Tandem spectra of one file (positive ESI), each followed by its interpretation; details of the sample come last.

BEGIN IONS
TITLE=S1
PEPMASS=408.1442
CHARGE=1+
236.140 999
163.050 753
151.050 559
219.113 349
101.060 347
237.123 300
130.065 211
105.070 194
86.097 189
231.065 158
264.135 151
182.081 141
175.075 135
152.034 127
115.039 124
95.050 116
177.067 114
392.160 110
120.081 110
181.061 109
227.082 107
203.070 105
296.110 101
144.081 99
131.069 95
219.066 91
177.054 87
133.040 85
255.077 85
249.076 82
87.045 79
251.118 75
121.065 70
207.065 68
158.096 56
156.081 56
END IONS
Ion formula probably C23H22NO6+. A better scan would help confirm this. RT 10.3 min.

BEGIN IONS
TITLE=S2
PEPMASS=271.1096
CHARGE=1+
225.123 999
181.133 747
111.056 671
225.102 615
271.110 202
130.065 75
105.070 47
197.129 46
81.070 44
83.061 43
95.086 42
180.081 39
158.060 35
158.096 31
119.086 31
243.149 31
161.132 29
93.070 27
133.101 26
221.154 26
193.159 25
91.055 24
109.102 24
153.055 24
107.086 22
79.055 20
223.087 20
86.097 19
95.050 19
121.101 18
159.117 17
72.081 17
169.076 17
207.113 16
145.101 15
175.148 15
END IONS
Ion formula probably C13H20O4P+. The call may need more than this one scan. Some main peaks are unassigned, so the spectrum may be mixed. RT 10.3 min.

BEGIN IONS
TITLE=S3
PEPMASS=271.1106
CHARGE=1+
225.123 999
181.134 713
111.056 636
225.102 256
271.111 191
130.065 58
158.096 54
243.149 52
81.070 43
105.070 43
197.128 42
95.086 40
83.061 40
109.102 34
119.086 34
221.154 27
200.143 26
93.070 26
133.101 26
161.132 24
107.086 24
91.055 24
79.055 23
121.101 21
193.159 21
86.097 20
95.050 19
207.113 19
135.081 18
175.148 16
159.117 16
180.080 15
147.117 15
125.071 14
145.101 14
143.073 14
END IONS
Tentative formulas, best first: C12H19N2O3S+ (77% of fragment height). If right, neutral C12H18N2O3S, [M+H]+. Under C12H19N2O3S+: peaks explained: 225.123 C11H17N2O3+, 197.128 C10H17N2O2+, 181.134 C10H17N2O+, 158.096 C11H12N+, 130.065 C9H8N+, 111.056 C5H7N2O+, 105.070 C8H9+, 81.070 C6H9+. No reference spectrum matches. RT 10.3 min.

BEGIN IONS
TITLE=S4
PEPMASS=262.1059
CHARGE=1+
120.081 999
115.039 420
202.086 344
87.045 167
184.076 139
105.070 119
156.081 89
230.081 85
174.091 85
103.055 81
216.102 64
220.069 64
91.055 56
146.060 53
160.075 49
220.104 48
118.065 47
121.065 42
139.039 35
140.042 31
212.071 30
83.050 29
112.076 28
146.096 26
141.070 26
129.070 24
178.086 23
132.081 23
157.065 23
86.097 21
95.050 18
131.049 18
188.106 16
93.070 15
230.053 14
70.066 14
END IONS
Neutral losses: C2H4O2 to 202.086. By mass alone: 120.081 C8H10N+, 115.039 C5H7O3+, 105.070 C8H9+, 103.055 C8H7+, 91.055 C7H7+, 87.045 C4H7O2+. Possible markers: 120.081 (phenylalanine immonium). Formula: undetermined. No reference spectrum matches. RT 10.3 min.

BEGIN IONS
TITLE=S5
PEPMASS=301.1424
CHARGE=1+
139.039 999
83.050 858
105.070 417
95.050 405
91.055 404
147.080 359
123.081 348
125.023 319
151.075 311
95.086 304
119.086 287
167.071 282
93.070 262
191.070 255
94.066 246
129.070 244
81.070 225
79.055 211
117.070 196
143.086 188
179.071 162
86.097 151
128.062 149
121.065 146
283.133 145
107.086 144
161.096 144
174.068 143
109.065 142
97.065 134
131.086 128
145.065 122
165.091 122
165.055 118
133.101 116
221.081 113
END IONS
Neutral losses: H2O to 283.133. By mass alone: 167.071 C9H11O3+, 147.080 C10H11O+, 145.065 C10H9O+, 143.086 C11H11+, 139.039 C7H7O3+, 133.101 C10H13+, 131.086 C10H11+, 129.070 C10H9+, 125.023 C6H5O3+, 123.081 C8H11O+, 121.065 C8H9O+, 119.086 C9H11+, 117.070 C9H9+, 109.065 C7H9O+, 107.086 C8H11+, 105.070 C8H9+, 97.065 C6H9O+, 95.086 C7H11+, 95.050 C6H7O+, 94.066 C6H8N+, 93.070 C7H9+, 91.055 C7H7+, 86.097 C5H12N+, 83.050 C5H7O+, 81.070 C6H9+, 79.055 C6H7+. Possible markers: 91.055 (benzyl or tropylium), 86.097 (leucine or isoleucine immonium). Formula: undetermined. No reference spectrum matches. RT 10.4 min.

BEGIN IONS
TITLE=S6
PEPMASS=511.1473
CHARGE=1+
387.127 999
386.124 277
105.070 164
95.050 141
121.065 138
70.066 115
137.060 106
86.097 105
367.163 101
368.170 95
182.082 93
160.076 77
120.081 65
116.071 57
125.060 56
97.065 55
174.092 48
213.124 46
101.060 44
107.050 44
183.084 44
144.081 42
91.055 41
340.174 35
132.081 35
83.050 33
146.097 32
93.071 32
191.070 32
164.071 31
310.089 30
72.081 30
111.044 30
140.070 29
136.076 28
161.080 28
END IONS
By mass alone: 125.060 C7H9O2+, 121.065 C8H9O+, 120.081 C8H10N+, 116.071 C5H10NO2+, 105.070 C8H9+, 97.065 C6H9O+, 95.050 C6H7O+, 86.097 C5H12N+. Formula: undetermined. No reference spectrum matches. RT 10.4 min.

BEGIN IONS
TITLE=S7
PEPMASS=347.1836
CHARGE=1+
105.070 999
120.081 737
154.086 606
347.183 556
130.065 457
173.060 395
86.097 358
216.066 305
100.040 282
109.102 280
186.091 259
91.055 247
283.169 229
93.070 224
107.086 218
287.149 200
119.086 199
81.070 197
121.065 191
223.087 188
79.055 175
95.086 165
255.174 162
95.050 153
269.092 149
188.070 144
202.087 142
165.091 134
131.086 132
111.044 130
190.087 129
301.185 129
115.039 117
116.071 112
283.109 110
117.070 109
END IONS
Neutral losses: CH2O2 + H2O to 283.169. By mass alone: 154.086 C8H12NO2+, 131.086 C10H11+, 130.065 C9H8N+, 121.065 C8H9O+, 120.081 C8H10N+, 119.086 C9H11+, 117.070 C9H9+, 116.071 C5H10NO2+, 115.039 C5H7O3+, 111.044 C6H7O2+, 109.102 C8H13+, 107.086 C8H11+, 105.070 C8H9+, 100.040 C4H6NO2+, 95.086 C7H11+, 95.050 C6H7O+, 93.070 C7H9+, 91.055 C7H7+, 86.097 C5H12N+, 81.070 C6H9+. Possible markers: 130.065 (indole methylene), 120.081 (phenylalanine immonium), 91.055 (benzyl or tropylium). Formula: undetermined. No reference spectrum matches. RT 10.4 min.

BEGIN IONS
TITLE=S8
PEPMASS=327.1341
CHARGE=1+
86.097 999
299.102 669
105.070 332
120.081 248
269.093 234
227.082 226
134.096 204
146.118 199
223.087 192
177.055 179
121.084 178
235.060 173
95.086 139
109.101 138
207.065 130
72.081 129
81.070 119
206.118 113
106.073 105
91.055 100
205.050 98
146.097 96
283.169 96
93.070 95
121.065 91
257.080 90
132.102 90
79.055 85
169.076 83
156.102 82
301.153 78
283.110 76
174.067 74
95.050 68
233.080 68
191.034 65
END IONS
Neutral losses: C2H4 to 299.102. By mass alone: 156.102 C8H14NO2+, 146.118 C7H16NO2+, 146.097 C10H12N+, 134.096 C9H12N+, 132.102 C6H14NO2+, 121.065 C8H9O+, 120.081 C8H10N+, 109.101 C8H13+, 105.070 C8H9+, 95.086 C7H11+, 95.050 C6H7O+, 93.070 C7H9+, 91.055 C7H7+, 86.097 C5H12N+, 81.070 C6H9+, 79.055 C6H7+, 72.081 C4H10N+. Possible markers: 120.081 (phenylalanine immonium), 86.097 (leucine or isoleucine immonium). Formula: undetermined. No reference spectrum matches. RT 10.6 min.

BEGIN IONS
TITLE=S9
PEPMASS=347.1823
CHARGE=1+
105.070 999 C8H9+
347.184 879 C18H28NaO5+ (precursor)
130.065 670
223.087 336
245.081 334
269.092 333
163.039 317 C9H7O3+ loss of C9H21NaO2
221.044 265
81.071 265 C6H9+
217.086 265
109.102 251 C8H13+
91.055 246 C7H7+
189.091 230 C12H13O2+ loss of C6H15NaO3
93.070 222 C7H9+
283.170 219
165.091 185 C10H13O2+ loss of C8H15NaO3
119.086 180 C9H11+
107.086 173 C8H11+
188.071 155
95.086 152 C7H11+
79.055 149 C6H7+
95.050 143 C6H7O+
191.034 141
115.039 136 C5H7O3+
131.086 134 C10H11+
165.018 132 C8H5O4+ loss of C10H23NaO
201.091 132
146.060 128
283.109 128
199.075 126
255.174 126 C16H24NaO+ loss of C2H4O4
161.060 123 C10H9O2+ loss of C8H19NaO3
202.087 123
301.182 119
145.101 118 C11H13+
299.313 116
END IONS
Ion formula probably C18H28NaO5+. A better scan would help confirm this. Estimated probability 0.55. RT 10.6 min.

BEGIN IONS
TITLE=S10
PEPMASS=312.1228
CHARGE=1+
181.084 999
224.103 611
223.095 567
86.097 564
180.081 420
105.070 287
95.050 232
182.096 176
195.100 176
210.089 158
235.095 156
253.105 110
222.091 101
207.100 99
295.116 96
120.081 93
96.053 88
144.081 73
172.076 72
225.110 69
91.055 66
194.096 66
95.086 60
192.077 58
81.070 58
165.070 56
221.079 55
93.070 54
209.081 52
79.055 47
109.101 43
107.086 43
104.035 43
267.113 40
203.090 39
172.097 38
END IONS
Ion formula probably C18H18NO4+. RT 10.6 min.

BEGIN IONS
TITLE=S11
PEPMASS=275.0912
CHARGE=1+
93.070 999 C7H9+ loss of C8H6O5
79.055 601 C6H7+ loss of C9H8O5
81.070 569 C6H9+ loss of C9H6O5
107.086 569 C8H11+ loss of C7H4O5
95.086 467 C7H11+ loss of C8H4O5
91.055 439 C7H7+ loss of C8H8O5
135.117 418
121.101 387
105.070 383 C8H9+ loss of C7H6O5
119.086 295 C9H11+ loss of C6H4O5
133.101 279
149.132 260
259.206 250
147.117 238
161.132 237
71.086 236
95.050 220 C6H7O+ loss of C9H8O4
109.101 209
145.101 183 C11H13+ loss of C4H2O5
99.081 173
163.112 168
235.086 162
241.195 158
165.127 149
151.112 149
131.086 146 C10H11+ loss of C5H4O5
171.117 136
83.086 127
117.070 126 C9H9+ loss of C6H6O5
175.148 118
163.148 114
143.085 103 C11H11+ loss of C4H4O5
129.070 103 C10H9+ loss of C5H6O5
97.065 102 C6H9O+ loss of C9H6O4
109.065 98 C7H9O+ loss of C8H6O4
107.049 94 C7H7O+ loss of C8H8O4
END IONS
Ion formula probably C15H15O5+. Estimated probability 0.85. RT 10.7 min.

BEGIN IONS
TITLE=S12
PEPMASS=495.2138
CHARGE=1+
111.044 999 C6H7O2+
495.212 492 C27H31N2O7+ (precursor)
367.165 443 C21H23N2O4+ loss of C6H8O3
182.081 369 C9H12NO3+
83.050 354 C5H7O+
160.076 344 C10H10NO+
477.202 241 C27H29N2O6+ loss of H2O
354.170 197 C21H24NO4+ loss of C6H7NO3
105.070 195 C8H9+
366.157 187
226.123 167 C15H16NO+
264.102 140 C17H14NO2+
98.061 124 C5H8NO+
95.050 104 C6H7O+
349.156 101 C21H21N2O3+ loss of C6H10O4
140.071 98 C7H10NO2+
144.081 76 C10H10N+
121.065 74 C8H9O+
91.055 72 C7H7+
70.066 70 C4H8N+
266.116 68
81.070 67 C6H9+
232.133 63 C14H18NO2+
277.217 63
130.066 62 C9H8N+
86.097 58 C5H12N+
184.076 54 C12H10NO+
120.081 53 C8H10N+
186.092 49 C12H12NO+
214.123 49 C14H16NO+
158.096 48 C11H12N+
125.024 48 C6H5O3+
164.071 46 C9H10NO2+
79.055 46 C6H7+
202.086 45 C12H12NO2+
138.055 43 C7H8NO2+
END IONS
Ion formula probably C27H31N2O7+. A better scan would help confirm this. Estimated probability 0.81. RT 10.7 min.

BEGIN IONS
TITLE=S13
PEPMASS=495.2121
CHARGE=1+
111.044 999 C6H7O2+
495.212 595 C27H31N2O7+ (precursor)
367.165 467 C21H23N2O4+ loss of C6H8O3
83.050 343 C5H7O+
182.081 305 C9H12NO3+
477.203 269 C27H29N2O6+ loss of H2O
160.076 242 C10H10NO+
366.158 202 C21H22N2O4+•
226.123 185 C15H16NO+
349.154 96
354.170 80 C21H24NO4+ loss of C6H7NO3
98.061 78 C5H8NO+
140.071 76 C7H10NO2+
105.070 72 C8H9+
121.065 68 C8H9O+
266.118 63 C17H16NO2+
184.076 57 C12H10NO+
307.144 52 C19H19N2O2+ loss of C8H12O5
95.050 49 C6H7O+
264.103 48 C17H14NO2+
144.081 46 C10H10N+
120.081 44 C8H10N+
348.147 43
214.123 43 C14H16NO+
158.096 42 C11H12N+
70.066 40 C4H8N+
125.024 37
130.065 37
186.092 36
232.134 35
91.055 33
350.139 31
238.123 31
339.169 30
136.076 29
210.092 27
END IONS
Ion formula C27H31N2O7+; adduct and structure open. A better scan would help confirm this. Estimated probability 0.95. RT 10.7 min.

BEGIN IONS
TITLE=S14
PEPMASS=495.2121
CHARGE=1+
180.102 999 C10H14NO2+
101.060 917 C5H9O2+
111.044 441 C6H7O2+
199.087 335 C12H11N2O+
208.097 325 C11H14NO3+
148.076 313 C9H10NO+
269.128 236 C16H17N2O2+
368.168 236
105.070 191 C8H9+
83.050 182 C5H7O+
478.206 177
367.163 157 C18H25NO7+•
112.048 140
182.082 130 C9H12NO3+
171.092 102 C11H11N2+
120.081 102 C8H10N+
160.076 99 C10H10NO+
95.050 99 C6H7O+
86.097 94 C5H12N+
144.081 89 C10H10N+
130.065 71 C9H8N+
183.085 68
121.065 61 C8H9O+
70.066 60 C4H8N+
349.153 59
156.081 57 C11H10N+
227.127 54
225.138 52 C15H17N2+
136.076 52 C8H10NO+
350.156 52
125.060 48 C7H9O2+
355.173 48
107.050 46 C7H7O+
91.055 46 C7H7+
108.045 45 C6H6NO+
226.122 42
END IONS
Ion formula C27H31N2O7+; adduct and structure open. A better scan would help confirm this. Estimated probability 0.94. RT 10.8 min.

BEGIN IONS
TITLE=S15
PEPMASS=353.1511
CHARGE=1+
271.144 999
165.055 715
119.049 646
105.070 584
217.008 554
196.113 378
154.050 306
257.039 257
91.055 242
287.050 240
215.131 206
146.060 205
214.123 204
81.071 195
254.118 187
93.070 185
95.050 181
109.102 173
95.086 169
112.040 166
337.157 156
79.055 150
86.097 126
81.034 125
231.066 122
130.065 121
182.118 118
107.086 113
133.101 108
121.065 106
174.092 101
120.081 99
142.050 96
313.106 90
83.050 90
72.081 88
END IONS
By mass alone: 154.050 C7H8NO3+, 142.050 C6H8NO3+, 130.065 C9H8N+, 121.065 C8H9O+, 120.081 C8H10N+, 112.040 C5H6NO2+, 109.102 C8H13+, 107.086 C8H11+, 105.070 C8H9+, 95.086 C7H11+, 95.050 C6H7O+, 93.070 C7H9+, 91.055 C7H7+, 86.097 C5H12N+, 83.050 C5H7O+, 81.071 C6H9+, 81.034 C5H5O+, 72.081 C4H10N+. Possible markers: 91.055 (benzyl or tropylium). Formula: undetermined. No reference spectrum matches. RT 10.9 min.

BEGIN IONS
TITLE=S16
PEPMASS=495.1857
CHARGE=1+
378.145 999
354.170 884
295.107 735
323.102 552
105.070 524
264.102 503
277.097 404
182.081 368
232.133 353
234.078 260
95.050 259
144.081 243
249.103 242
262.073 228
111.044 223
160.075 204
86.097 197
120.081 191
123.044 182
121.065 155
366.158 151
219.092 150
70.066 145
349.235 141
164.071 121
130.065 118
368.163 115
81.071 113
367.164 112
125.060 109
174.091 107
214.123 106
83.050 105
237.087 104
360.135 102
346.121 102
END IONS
By mass alone: 174.091 C11H12NO+, 144.081 C10H10N+, 130.065 C9H8N+, 125.060 C7H9O2+, 123.044 C7H7O2+, 121.065 C8H9O+, 120.081 C8H10N+, 111.044 C6H7O2+, 105.070 C8H9+, 95.050 C6H7O+, 83.050 C5H7O+, 81.071 C6H9+. Possible markers: 120.081 (phenylalanine immonium). Formula: undetermined. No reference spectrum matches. RT 11.0 min.

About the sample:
Organism listed for the study: Streptomyces
MS platform: Q Exactive
Run details: extract: methanol; genotype: wild type
Project: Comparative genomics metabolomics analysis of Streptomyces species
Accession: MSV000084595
